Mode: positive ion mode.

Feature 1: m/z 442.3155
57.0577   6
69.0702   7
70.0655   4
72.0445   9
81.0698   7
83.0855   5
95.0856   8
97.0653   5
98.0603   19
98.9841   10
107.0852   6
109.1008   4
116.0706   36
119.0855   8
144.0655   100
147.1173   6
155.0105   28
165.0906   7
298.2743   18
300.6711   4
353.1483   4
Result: Ion formula probably C24H44NO6+. It comes off at 363 s.
Annotated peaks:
m/z 69.0702 C5H9+
m/z 70.0655 C4H8N+
m/z 72.0445 C3H6NO+
m/z 81.0698 C6H9+
m/z 83.0855 C6H11+
m/z 95.0856 C7H11+
m/z 97.0653 C6H9O+
m/z 98.0603 C5H8NO+
m/z 107.0852 C8H11+
m/z 109.1008 C8H13+
m/z 116.0706 C5H10NO2+
m/z 119.0855 C9H11+
m/z 144.0655 C6H10NO3+
m/z 147.1173 C11H15+
m/z 165.0906 C10H13O2+
m/z 298.2743 C18H36NO2+

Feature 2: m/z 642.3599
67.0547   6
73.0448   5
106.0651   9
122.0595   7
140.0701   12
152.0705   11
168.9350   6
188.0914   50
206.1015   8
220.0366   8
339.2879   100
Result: By mass alone: 152.0705 C8H10NO2+, 106.0651 C7H8N+, 67.0547 C5H7+. It comes off at 368 s.

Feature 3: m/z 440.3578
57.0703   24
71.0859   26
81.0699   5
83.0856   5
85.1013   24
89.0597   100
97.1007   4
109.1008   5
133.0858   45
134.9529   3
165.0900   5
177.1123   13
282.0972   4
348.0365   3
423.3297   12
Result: Tentatively CCCCCCCCCCOCCOCCOCCOCCOCCOCCO or a related isomer (C22H46O7, [M+NH4]+). Likely class: Organooxygen compounds. It comes off at 378 s.
Annotated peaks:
m/z 57.0703 C4H9+
m/z 71.0859 C5H11+
m/z 81.0699 C6H9+
m/z 83.0856 C6H11+
m/z 85.1013 C6H13+
m/z 89.0597 C4H9O2+
m/z 109.1008 C8H13+
m/z 133.0858 C6H13O3+
m/z 165.0900 C10H13O2+
m/z 177.1123 C8H17O4+
Possible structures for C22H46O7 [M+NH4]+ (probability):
CCCCCCCCCCOCCOCCOCCOCCOCCOCCO, p=0.62
CC(C)CCCCCCCOCCOCCOCCOCCOCCOCCO, p=0.06
other, p=0.32

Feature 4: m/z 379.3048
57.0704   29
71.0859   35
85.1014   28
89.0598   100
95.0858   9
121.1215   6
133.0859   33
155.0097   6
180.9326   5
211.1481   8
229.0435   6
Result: Tentatively 2-[2-[2-[2-(2-decoxyethoxy)ethoxy]ethoxy]ethoxy]ethanol, CCCCCCCCCCOCCOCCOCCOCCOCCO or a related isomer (C20H42O6, [M+H]+). Likely class: Organooxygen compounds. It comes off at 379 s.
Annotated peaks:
m/z 57.0704 C4H9+
m/z 71.0859 C5H11+
m/z 85.1014 C6H13+
m/z 89.0598 C4H9O2+
m/z 95.0858 C7H11+
m/z 133.0859 C6H13O3+
Possible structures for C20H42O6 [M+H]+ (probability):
2-[2-[2-[2-(2-decoxyethoxy)ethoxy]ethoxy]ethoxy]ethanol, CCCCCCCCCCOCCOCCOCCOCCOCCO, p=0.60
CCCCCCC(C)CCOCCOCCOCCOCCOCCO, p=0.03
other, p=0.37

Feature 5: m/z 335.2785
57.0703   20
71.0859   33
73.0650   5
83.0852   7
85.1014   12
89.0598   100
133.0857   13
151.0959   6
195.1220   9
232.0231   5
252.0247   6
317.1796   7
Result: Tentatively 2-[2-[2-(2-decoxyethoxy)ethoxy]ethoxy]ethanol, CCCCCCCCCCOCCOCCOCCOCCO or a related isomer (C18H38O5, [M+H]+). Likely class: Organooxygen compounds. It comes off at 379 s.
Annotated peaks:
m/z 57.0703 C4H9+
m/z 71.0859 C5H11+
m/z 73.0650 C4H9O+
m/z 83.0852 C6H11+
m/z 85.1014 C6H13+
m/z 151.0959 C6H15O4+
m/z 195.1220 C8H19O5+
Possible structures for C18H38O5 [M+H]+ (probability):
2-[2-[2-(2-decoxyethoxy)ethoxy]ethoxy]ethanol, CCCCCCCCCCOCCOCCOCCOCCO, p=0.69
other, p=0.31

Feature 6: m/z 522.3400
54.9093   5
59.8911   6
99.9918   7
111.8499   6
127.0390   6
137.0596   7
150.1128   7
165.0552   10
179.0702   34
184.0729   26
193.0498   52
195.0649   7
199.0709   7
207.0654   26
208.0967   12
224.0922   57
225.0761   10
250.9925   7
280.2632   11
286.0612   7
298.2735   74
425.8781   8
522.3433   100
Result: By mass alone: 150.1128 C6H16NO3+, 127.0390 C6H7O3+. It comes off at 385 s.

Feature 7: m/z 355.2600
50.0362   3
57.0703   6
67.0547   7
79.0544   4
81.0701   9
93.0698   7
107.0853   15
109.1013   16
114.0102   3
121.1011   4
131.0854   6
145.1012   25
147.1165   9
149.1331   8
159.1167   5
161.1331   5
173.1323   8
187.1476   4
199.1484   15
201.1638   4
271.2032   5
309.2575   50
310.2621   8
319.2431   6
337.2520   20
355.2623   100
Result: By mass alone: 173.1323 C13H17+, 159.1167 C12H15+, 147.1165 C11H15+, 145.1012 C11H13+, 131.0854 C10H11+, 121.1011 C9H13+, 109.1013 C8H13+, 107.0853 C8H11+, 93.0698 C7H9+, 81.0701 C6H9+, 79.0544 C6H7+, 67.0547 C5H7+, 57.0703 C4H9+. It comes off at 389 s.

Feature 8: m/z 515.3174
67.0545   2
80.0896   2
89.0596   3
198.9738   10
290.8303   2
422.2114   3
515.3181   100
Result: By mass alone: 89.0596 C4H9O2+, 67.0545 C5H7+. Possible markers: 89.0596 (polyethylene glycol unit). It comes off at 403 s.

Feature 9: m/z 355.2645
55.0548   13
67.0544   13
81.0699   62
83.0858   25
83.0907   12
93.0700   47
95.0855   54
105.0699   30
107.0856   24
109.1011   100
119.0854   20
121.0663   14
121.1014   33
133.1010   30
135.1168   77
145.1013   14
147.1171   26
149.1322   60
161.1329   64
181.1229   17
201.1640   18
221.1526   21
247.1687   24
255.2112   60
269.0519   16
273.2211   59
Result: By mass alone: 161.1329 C12H17+, 149.1322 C11H17+, 147.1171 C11H15+, 145.1013 C11H13+, 135.1168 C10H15+, 133.1010 C10H13+, 121.1014 C9H13+, 119.0854 C9H11+, 109.1011 C8H13+, 107.0856 C8H11+, 105.0699 C8H9+, 95.0855 C7H11+, 93.0700 C7H9+, 83.0858 C6H11+, 81.0699 C6H9+, 67.0544 C5H7+, 55.0548 C4H7+. It comes off at 409 s.

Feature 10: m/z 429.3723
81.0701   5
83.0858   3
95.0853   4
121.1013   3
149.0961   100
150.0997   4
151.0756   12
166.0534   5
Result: Composition C29H49O2+; not identified further. A better scan would help confirm this. It comes off at 411 s.
Annotated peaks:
m/z 81.0701 C6H9+
m/z 95.0853 C7H11+
m/z 149.0961 C10H13O+
m/z 151.0756 C9H11O2+

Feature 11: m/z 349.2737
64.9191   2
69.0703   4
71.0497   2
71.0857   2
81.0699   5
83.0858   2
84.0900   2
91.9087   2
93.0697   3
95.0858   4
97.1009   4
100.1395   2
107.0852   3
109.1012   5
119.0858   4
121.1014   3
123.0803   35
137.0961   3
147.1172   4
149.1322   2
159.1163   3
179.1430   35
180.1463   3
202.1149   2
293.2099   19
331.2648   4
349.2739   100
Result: C22H37O3+; most likely C22H36O3 as [M+H]+. No structure assigned. It comes off at 421 s.
Annotated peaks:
m/z 69.0703 C5H9+
m/z 71.0497 C4H7O+
m/z 71.0857 C5H11+
m/z 81.0699 C6H9+
m/z 83.0858 C6H11+
m/z 93.0697 C7H9+
m/z 95.0858 C7H11+
m/z 97.1009 C7H13+
m/z 107.0852 C8H11+
m/z 109.1012 C8H13+
m/z 119.0858 C9H11+
m/z 121.1014 C9H13+
m/z 123.0803 C8H11O+
m/z 137.0961 C9H13O+
m/z 147.1172 C11H15+
m/z 149.1322 C11H17+
m/z 159.1163 C12H15+
m/z 179.1430 C12H19O+
m/z 349.2739 C22H37O3+ precursor
Possible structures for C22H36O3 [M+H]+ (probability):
12,15-Epoxy-13,14-dimethyleicosa-10,12,14-trienoic acid, CCCCCc1oc(C=CCCCCCCCCC(=O)O)c(C)c1C, p=0.51
other, p=0.49

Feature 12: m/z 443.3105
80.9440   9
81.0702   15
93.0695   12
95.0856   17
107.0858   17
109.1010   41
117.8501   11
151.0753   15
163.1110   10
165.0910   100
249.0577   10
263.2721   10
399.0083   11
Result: By mass alone: 109.1010 C8H13+, 107.0858 C8H11+, 95.0856 C7H11+, 93.0695 C7H9+, 81.0702 C6H9+. It comes off at 426 s.

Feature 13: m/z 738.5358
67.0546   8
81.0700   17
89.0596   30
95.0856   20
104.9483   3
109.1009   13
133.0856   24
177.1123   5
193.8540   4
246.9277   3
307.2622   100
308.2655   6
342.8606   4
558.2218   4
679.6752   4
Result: Tentatively CCCCCC=CCC=CCCCCCCCC(=O)OCCOCCOCCOCCOCCOCCOCCOCCOCCOCCO or a related isomer (C38H72O12, [M+NH4]+). It comes off at 465 s.
Annotated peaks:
m/z 67.0546 C5H7+
m/z 81.0700 C6H9+
m/z 89.0596 C4H9O2+
m/z 95.0856 C7H11+
m/z 109.1009 C8H13+
m/z 133.0856 C6H13O3+
m/z 177.1123 C8H17O4+
m/z 307.2622 C20H35O2+
Possible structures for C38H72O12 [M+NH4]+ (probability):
CCCCCC=CCC=CCCCCCCCC(=O)OCCOCCOCCOCCOCCOCCOCCOCCOCCOCCO, p=0.63
other, p=0.37

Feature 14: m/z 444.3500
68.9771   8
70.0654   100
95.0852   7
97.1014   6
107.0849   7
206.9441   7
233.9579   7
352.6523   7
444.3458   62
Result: Candidate ion formulas, none certain: C25H50NO3S+ (score 0.48, explains 53%). By mass alone: 97.1014 C7H13+, 95.0852 C7H11+, 70.0654 C4H8N+. Possible markers: 70.0654 (proline immonium). It comes off at 468 s.

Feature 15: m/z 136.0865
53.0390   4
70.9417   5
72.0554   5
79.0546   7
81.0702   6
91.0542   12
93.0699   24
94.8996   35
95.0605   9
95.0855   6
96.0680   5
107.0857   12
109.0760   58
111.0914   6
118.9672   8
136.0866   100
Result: Composition C7H10N3+; not identified further. It comes off at 487 s.

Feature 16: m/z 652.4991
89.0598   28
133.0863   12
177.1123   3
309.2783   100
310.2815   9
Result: Tentatively CCCCCCCCC=CCCCCCCCC(=O)OCCOCCOCCOCCOCCOCCOCCOCCO or a related isomer (C34H66O10, [M+NH4]+). Likely class: Fatty Acyls. It comes off at 499 s.
Annotated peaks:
m/z 309.2783 C20H37O2+
Possible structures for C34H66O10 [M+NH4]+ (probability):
CCCCCCCCC=CCCCCCCCC(=O)OCCOCCOCCOCCOCCOCCOCCOCCO, p=0.59
other, p=0.41

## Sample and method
Organism: Homo sapiens
Acquired on: Q Exactive
Study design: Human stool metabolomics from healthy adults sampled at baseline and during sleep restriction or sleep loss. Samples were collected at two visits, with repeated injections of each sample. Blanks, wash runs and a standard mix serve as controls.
Sample: time: visit 1; extract: ethanol-water (9:1); material: stool; treatment: sleep restriction/sleep loss; method: C18 reverse phase, positive mode, Q Exactive
Data set: ONR Primary - Stool
